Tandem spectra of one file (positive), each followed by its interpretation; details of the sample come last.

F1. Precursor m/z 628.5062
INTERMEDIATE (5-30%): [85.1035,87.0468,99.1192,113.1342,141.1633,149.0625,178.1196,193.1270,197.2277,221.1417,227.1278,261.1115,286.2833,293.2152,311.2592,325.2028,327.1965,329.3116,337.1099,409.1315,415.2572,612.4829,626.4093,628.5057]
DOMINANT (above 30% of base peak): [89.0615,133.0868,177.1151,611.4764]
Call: Tentative composition C32H70NO10+. This scan alone may not settle the call. RT = 472 s.
Peaks:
89.0615 C4H9O2+
113.1342 C8H17+
133.0868 C6H13O3+
141.1633 C10H21+
197.2277 C14H29+
227.1278 C12H19O4+
311.2592 C19H35O3+
325.2028 C18H29O5+
415.2572 C18H39O10+
611.4764 C32H67O10+
628.5057 C32H70NO10+ (precursor)

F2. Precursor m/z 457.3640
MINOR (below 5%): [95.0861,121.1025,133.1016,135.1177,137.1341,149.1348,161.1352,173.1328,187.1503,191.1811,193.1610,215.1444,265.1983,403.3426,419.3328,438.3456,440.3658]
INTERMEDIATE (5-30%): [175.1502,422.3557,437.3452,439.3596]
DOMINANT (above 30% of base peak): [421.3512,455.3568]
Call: Tentative composition C30H47O3+. The selected precursor is its M+2 isotope peak. RT = 484 s

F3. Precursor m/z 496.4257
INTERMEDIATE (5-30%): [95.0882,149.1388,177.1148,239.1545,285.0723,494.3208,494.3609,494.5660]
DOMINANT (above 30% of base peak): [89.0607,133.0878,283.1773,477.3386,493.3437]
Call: C26H58NO7+; most likely C26H54O7 as [M+NH4]+. No structure assigned. This scan alone may not settle the call. RT = 476 s.
Candidates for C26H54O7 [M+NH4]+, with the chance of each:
3,6,9,12,15,18-Hexaoxadotriacontan-1-ol, CCCCCCCCCCCCCCOCCOCCOCCOCCOCCOCCO: 0.28
CCCCCCCCCCCCC(C)OCCOCCOCCOCCOCCOCCO (in silico): 0.05
none of these: 0.67
Peaks:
283.1773 C12H27O7+

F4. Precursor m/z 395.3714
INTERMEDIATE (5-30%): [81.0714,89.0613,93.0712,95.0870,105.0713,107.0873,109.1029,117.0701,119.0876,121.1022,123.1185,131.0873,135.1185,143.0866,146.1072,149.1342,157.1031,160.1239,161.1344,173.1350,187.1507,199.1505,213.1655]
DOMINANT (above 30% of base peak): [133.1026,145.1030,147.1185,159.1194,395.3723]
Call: C29H47+; most likely C29H50O2 as [M+H-2H2O]+. No structure assigned. RT = 467 s.
Peaks:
81.0714 C6H9+
93.0712 C7H9+
95.0870 C7H11+
105.0713 C8H9+
107.0873 C8H11+
109.1029 C8H13+
117.0701 C9H9+
119.0876 C9H11+
121.1022 C9H13+
123.1185 C9H15+
131.0873 C10H11+
133.1026 C10H13+
135.1185 C10H15+
143.0866 C11H11+
145.1030 C11H13+
147.1185 C11H15+
149.1342 C11H17+
157.1031 C12H13+
161.1344 C12H17+
173.1350 C13H17+
187.1507 C14H19+
199.1505 C15H19+
213.1655 C16H21+
395.3723 C29H47+ (precursor)

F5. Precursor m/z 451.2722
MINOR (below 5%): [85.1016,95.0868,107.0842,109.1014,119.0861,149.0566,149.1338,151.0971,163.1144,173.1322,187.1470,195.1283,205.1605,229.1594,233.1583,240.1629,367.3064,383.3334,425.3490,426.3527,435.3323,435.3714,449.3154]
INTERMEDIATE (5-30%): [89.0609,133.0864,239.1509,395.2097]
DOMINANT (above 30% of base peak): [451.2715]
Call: Tentative composition C23H40NaO7+. Another ion of the same compound would help confirm this. RT = 474 s.
Peaks:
85.1016 C6H13+
89.0609 C4H9O2+
95.0868 C7H11+
109.1014 C8H13+
119.0861 C9H11+
133.0864 C6H13O3+
149.0566 C7H10NaO2+
149.1338 C11H17+
151.0971 C6H15O4+
205.1605 C14H21O+
239.1509 C10H23O6+
395.2097 C19H32NaO7+
451.2715 C23H40NaO7+ (precursor)

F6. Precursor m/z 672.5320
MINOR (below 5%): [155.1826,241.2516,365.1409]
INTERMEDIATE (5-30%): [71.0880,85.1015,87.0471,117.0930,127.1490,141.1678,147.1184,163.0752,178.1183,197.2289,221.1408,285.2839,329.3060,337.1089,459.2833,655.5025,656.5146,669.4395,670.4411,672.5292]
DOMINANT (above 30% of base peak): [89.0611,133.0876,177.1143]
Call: C34H74NO11+; most likely C34H70O11 as [M+NH4]+. No structure assigned. Class: Organooxygen compounds. This scan alone may not settle the call. RT = 483 s.
Candidates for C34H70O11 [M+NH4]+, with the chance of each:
CCCCCCCCCCCCCCOCCOCCOCCOCCOCCOCCOCCOCCOCCOCCO: 0.40
none of these: 0.60
Peaks:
85.1015 C6H13+
89.0611 C4H9O2+
117.0930 C6H13O2+
127.1490 C9H19+
133.0876 C6H13O3+
147.1184 C11H15+
163.0752 C10H11O2+
177.1143 C8H17O4+
197.2289 C14H29+
221.1408 C10H21O5+
241.2516 C16H33O+
329.3060 C20H41O3+
459.2833 C20H43O11+
655.5025 C34H71O11+
672.5292 C34H74NO11+ (precursor)

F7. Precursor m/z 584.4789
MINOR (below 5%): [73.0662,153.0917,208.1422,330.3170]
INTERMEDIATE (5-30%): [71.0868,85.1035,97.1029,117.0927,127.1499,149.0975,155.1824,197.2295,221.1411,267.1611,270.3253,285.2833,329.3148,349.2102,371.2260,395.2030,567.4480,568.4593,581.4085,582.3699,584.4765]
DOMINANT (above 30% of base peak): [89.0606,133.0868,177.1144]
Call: [M+NH4]+ of C30H62O9; a weak lead is CCCCCCCCCCCCCCOCCOCCOCCOCCOCCOCCOCCOCCO or something close to it. This scan alone may not settle the call. RT = 486 s.
Candidates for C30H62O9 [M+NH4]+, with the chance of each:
CCCCCCCCCCCCCCOCCOCCOCCOCCOCCOCCOCCOCCO: 0.53
none of these: 0.47
Peaks:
71.0868 C5H11+
73.0662 C4H9O+
89.0606 C4H9O2+
97.1029 C7H13+
117.0927 C6H13O2+
127.1499 C9H19+
133.0868 C6H13O3+
149.0975 C10H13O+
153.0917 C9H13O2+
177.1144 C8H17O4+
221.1411 C10H21O5+
267.1611 C15H23O4+
371.2260 C16H35O9+
567.4480 C30H63O9+
584.4765 C30H66NO9+ (precursor)

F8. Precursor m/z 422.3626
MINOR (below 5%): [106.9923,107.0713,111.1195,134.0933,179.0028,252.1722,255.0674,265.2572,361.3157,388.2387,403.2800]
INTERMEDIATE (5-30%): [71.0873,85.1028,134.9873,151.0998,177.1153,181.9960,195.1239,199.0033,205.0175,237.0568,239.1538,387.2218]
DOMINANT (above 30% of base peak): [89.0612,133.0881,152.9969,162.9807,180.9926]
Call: Fragments with one fitting formula: 89.0612 C4H9O2+, 85.1028 C6H13+, 71.0873 C5H11+. RT = 460 s

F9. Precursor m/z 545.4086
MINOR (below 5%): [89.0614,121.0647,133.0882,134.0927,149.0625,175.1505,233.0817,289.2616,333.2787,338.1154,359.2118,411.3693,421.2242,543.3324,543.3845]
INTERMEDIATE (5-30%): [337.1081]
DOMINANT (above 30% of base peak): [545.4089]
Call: Tentative composition C28H58NaO8+. Another ion of the same compound would help confirm this. RT = 480 s

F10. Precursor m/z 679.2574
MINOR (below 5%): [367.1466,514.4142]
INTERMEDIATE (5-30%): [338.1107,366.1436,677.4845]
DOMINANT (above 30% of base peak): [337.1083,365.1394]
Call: Tentative formulas, best first: C40H39O10+ (score 0.22, explains 81%). RT = 487 s

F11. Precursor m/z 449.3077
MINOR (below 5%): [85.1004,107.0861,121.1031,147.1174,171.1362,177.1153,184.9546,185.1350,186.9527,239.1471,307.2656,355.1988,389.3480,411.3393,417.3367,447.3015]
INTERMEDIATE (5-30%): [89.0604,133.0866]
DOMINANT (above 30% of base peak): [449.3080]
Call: Tentative composition C28H42NaO3+. Another ion of the same compound would help confirm this. RT = 488 s.
Peaks:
85.1004 C6H13+
107.0861 C8H11+
121.1031 C9H13+
147.1174 C11H15+
185.1350 C14H17+
307.2656 C20H35O2+
449.3080 C28H42NaO3+ (precursor)

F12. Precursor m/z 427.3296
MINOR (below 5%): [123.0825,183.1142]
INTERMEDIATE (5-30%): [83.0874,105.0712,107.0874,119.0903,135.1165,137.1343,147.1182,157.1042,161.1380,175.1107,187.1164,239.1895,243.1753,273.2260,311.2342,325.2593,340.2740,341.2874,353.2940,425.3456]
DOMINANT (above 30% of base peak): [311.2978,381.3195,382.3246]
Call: Fragments with one fitting formula: 147.1182 C11H15+, 137.1343 C10H17+, 107.0874 C8H11+, 83.0874 C6H11+. RT = 481 s

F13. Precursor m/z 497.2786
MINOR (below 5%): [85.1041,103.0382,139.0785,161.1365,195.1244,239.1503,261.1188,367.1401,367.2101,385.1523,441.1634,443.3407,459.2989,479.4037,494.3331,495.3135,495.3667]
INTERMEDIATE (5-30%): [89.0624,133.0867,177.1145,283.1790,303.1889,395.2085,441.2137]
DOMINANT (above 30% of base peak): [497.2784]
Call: Tentative composition C24H42NaO9+. This scan alone may not settle the call. RT = 464 s.
Peaks:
103.0382 C4H7O3+
133.0867 C6H13O3+
177.1145 C8H17O4+
195.1244 C8H19O5+
239.1503 C10H23O6+
283.1790 C12H27O7+
367.1401 C16H24NaO8+
385.1523 C16H26NaO9+
441.2137 C20H34NaO9+
497.2784 C24H42NaO9+ (precursor)

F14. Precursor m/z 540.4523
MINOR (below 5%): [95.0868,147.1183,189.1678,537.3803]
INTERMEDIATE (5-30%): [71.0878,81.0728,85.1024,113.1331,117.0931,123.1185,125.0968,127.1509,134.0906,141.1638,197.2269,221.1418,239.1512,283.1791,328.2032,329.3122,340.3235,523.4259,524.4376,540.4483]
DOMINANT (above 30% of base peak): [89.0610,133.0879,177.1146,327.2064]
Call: [M+NH4]+ of C28H58O8; a weak lead is CCCCCCCCCCCCCCOCCOCCOCCOCCOCCOCCOCCO or something close to it. This scan alone may not settle the call. RT = 472 s.
Candidates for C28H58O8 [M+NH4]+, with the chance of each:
CCCCCCCCCCCCCCOCCOCCOCCOCCOCCOCCOCCO: 0.51
none of these: 0.49
Peaks:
85.1024 C6H13+
95.0868 C7H11+
113.1331 C8H17+
117.0931 C6H13O2+
123.1185 C9H15+
125.0968 C8H13O+
141.1638 C10H21+
147.1183 C11H15+
197.2269 C14H29+
239.1512 C10H23O6+
327.2064 C14H31O8+
523.4259 C28H59O8+
540.4483 C28H62NO8+ (precursor)

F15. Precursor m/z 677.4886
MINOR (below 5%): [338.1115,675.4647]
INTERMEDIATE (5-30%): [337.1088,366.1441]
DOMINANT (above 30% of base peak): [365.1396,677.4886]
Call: Tentative composition C34H70NaO11+. Another ion of the same compound would help confirm this. RT = 468 s

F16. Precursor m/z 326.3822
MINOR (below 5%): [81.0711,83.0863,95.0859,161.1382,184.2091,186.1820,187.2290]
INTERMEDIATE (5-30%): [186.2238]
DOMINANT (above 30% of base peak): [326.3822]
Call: [M]+ of C22H48N; a weak lead is Didecyl-dimethylammonium, CCCCCCCCCC[N+](C)(C)CCCCCCCCCC or something close to it. This scan alone may not settle the call. RT = 476 s.
Candidates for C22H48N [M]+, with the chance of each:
Didecyl-dimethylammonium, CCCCCCCCCC[N+](C)(C)CCCCCCCCCC: 0.62
none of these: 0.38
Peaks:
186.2238 C12H28N+
326.3822 C22H48N+ (precursor)

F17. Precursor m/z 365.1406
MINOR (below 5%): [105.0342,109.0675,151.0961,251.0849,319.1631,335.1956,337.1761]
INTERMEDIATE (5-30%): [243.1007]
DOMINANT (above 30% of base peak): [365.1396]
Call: C20H22NaO5+; most likely C20H22O5 as [M+Na]+. No structure assigned. This scan alone may not settle the call. RT = 462 s.
Candidates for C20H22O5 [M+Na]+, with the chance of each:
Di(propylene glycol) dibenzoate, CC(COCC(C)OC(=O)c1ccccc1)OC(=O)c1ccccc1: 0.20
2-(2-benzoyloxypropoxy)propyl benzoate, CC(COC(=O)c1ccccc1)OCC(C)OC(=O)c1ccccc1: 0.15
3-(3-benzoyloxypropoxy)propyl benzoate, O=C(OCCCOCCCOC(=O)c1ccccc1)c1ccccc1: 0.10
2-(1-benzoyloxypropan-2-yloxy)propyl benzoate, CC(COC(=O)c1ccccc1)OC(C)COC(=O)c1ccccc1: 0.05
none of these: 0.50
Peaks:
105.0342 C7H5O+
151.0961 C6H15O4+
365.1396 C20H22NaO5+ (precursor)

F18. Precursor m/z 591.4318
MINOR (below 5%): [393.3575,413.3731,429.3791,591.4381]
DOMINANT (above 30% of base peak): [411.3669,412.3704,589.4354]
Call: C35H59O7+; most likely C35H58O7 as [M+H]+. No structure assigned. This scan alone may not settle the call. RT = 479 s.
Candidates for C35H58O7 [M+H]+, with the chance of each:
CCC(CCC(C)C1CCC2C3C(=O)C=C4CC(OC5OC(CO)C(O)C(O)C5O)CCC4(C)C3CCC12C)C(C)C: 0.38
none of these: 0.62
Peaks:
411.3669 C29H47O+

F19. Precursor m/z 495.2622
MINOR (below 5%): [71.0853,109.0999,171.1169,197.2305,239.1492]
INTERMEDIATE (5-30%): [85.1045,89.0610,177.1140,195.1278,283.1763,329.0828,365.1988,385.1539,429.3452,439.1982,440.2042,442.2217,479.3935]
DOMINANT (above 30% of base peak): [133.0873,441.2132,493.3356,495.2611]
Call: Tentative composition C30H40O4P+. This scan alone may not settle the call. Much of the strong signal is not assigned to this ion. RT = 486 s

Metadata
Organism or sample type: Homo sapiens
Instrument: maXis
Preparation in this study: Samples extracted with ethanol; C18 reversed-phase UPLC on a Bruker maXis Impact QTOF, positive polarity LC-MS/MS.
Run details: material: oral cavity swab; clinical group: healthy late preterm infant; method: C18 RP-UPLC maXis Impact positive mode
